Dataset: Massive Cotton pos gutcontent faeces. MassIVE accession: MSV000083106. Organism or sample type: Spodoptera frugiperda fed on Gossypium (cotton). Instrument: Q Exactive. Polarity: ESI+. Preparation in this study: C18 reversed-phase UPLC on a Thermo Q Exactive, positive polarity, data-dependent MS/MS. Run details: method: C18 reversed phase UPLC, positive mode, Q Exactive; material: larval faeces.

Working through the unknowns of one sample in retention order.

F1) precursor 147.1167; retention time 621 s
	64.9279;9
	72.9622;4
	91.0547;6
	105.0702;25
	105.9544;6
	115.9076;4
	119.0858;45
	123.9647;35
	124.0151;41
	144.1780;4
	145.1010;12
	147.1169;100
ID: Best ion formula, uncertain: C11H15+.

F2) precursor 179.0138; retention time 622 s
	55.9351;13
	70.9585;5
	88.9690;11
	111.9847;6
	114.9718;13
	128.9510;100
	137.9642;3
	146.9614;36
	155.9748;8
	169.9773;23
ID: Likely inorganic or metal-containing ion.

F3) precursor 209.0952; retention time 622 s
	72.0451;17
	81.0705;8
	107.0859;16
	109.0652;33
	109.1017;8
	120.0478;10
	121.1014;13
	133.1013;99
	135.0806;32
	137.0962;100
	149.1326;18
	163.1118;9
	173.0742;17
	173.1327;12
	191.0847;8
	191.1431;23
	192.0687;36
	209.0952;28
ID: Best ion formula, uncertain: C15H13O+. This spectrum alone may not be enough to confirm it.

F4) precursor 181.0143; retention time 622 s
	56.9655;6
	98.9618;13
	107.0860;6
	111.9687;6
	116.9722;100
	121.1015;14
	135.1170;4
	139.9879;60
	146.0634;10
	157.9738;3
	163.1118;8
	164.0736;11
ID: Likely inorganic or metal-containing ion.

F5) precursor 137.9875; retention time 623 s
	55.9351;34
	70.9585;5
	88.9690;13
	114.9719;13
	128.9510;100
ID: Likely inorganic or metal-containing ion.

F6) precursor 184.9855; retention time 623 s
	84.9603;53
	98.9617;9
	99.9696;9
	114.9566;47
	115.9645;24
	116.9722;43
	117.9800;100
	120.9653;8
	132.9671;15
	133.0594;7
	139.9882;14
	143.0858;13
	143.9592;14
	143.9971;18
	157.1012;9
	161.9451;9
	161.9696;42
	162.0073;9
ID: Likely inorganic or metal-containing ion.

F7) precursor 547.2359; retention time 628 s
	185.0421;7 (C6H10NaO5+)
	203.0525;26 (C6H12NaO6+)
	367.1727;7 (C17H28NaO7+ loss of C6H12O6)
	385.1832;100 (C17H30NaO8+ loss of C6H10O5)
	547.2363;87 (precursor)
ID: Best ion formula, uncertain: C23H40NaO13+.

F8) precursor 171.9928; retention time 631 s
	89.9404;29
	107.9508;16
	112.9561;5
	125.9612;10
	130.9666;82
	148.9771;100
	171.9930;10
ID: Likely inorganic or metal-containing ion.

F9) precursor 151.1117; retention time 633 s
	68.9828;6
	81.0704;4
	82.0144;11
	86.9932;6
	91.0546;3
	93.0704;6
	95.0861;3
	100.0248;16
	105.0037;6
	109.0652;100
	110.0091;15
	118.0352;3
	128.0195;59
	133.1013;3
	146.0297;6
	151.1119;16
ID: Ion C10H15O+, likely [M+H]+ of C10H14O; structure open.

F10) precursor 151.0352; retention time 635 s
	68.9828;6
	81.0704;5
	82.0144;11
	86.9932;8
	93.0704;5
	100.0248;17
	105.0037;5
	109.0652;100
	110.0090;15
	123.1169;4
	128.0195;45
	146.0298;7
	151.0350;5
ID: Reads as magnesium adduct ion (MgC5H7N2O2+). This scan alone may not settle the call.

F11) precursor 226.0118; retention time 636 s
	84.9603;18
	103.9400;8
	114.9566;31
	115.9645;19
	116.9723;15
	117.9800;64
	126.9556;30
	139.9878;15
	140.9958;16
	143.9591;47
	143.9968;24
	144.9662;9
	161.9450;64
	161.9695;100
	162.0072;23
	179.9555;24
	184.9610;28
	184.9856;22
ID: Likely inorganic or metal-containing ion.

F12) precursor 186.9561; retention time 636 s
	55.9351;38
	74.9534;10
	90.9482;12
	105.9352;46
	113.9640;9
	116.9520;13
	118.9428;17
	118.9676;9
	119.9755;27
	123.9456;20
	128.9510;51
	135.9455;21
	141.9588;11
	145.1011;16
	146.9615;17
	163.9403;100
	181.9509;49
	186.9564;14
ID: Likely inorganic or metal-containing ion.

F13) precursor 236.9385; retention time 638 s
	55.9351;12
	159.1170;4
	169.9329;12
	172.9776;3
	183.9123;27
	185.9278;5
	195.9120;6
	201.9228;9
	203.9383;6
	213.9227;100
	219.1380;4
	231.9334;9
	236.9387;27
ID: Likely inorganic or metal-containing ion.

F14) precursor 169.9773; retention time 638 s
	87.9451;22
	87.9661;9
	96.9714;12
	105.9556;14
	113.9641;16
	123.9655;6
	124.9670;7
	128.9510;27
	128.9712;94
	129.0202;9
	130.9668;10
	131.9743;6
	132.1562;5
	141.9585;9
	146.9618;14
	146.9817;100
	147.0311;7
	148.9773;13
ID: Likely inorganic or metal-containing ion.

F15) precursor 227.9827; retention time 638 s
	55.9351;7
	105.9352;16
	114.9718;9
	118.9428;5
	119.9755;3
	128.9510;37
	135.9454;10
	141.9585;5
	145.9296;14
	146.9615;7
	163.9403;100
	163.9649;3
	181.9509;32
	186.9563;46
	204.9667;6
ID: Likely inorganic or metal-containing ion.

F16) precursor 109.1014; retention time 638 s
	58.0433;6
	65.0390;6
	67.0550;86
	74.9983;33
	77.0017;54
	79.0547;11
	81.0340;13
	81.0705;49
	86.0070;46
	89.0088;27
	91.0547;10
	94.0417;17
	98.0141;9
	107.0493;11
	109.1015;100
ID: The ion is C8H13+. May be an in-source fragment.

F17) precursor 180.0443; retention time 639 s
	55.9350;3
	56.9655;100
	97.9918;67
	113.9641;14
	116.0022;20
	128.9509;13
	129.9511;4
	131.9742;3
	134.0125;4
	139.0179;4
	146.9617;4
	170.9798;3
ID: Reads as calcium adduct ion (CaC6H10N3O+).

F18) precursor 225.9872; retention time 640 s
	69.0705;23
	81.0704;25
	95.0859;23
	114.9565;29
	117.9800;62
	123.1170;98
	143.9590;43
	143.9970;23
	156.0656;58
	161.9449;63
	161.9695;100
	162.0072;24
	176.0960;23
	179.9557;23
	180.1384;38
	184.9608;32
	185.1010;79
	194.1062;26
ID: Likely inorganic or metal-containing ion. This scan alone may not settle the call.

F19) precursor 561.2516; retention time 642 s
	283.1152;67 (C12H20NaO6+)
	301.1259;63 (C12H22NaO7+)
	561.2518;100 (precursor)
ID: Best ion formula, uncertain: C24H42NaO13+.
Candidates for C24H42O13 [M+Na]+, with the chance of each: CC(O)C(C)C(=O)OCC1OC(OC2OC(COC(=O)C(C)C(C)O)C(C)C(O)C2O)C(O)C(O)C1C (0.25); CCCCCC(=O)OCC1OC(OC2OC(COC(=O)CCCCC)C(O)C(O)C2O)C(O)C(O)C1O (0.04); not listed (0.71)

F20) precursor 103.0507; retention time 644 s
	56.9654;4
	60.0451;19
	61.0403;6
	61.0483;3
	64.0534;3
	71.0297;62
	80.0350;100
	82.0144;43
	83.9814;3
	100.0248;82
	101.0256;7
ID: Losses from the precursor: HNCO to 60.0451. Low-mass fragments fit 60.0451 C2H6NO+.

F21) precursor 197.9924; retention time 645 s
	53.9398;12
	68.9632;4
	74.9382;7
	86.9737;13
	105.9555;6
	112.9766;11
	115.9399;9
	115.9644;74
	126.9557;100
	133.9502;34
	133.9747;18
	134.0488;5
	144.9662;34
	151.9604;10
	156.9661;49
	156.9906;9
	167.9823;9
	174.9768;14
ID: Likely inorganic or metal-containing ion.

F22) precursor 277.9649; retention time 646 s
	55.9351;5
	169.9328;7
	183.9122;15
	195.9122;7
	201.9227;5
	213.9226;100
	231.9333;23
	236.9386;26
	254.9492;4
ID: Likely inorganic or metal-containing ion.

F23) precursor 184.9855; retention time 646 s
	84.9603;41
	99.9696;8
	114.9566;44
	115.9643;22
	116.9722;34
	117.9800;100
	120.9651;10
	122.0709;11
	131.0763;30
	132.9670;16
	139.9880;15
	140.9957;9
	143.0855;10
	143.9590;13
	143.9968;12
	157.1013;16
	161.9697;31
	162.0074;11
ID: Likely inorganic or metal-containing ion.

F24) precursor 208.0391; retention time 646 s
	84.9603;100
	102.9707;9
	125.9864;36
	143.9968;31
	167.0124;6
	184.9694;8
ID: Likely inorganic or metal-containing ion.

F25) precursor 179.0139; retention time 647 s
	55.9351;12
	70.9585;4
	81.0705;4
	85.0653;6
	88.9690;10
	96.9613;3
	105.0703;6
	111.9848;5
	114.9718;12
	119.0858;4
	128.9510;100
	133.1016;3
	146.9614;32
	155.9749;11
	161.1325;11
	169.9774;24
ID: Likely inorganic or metal-containing ion.
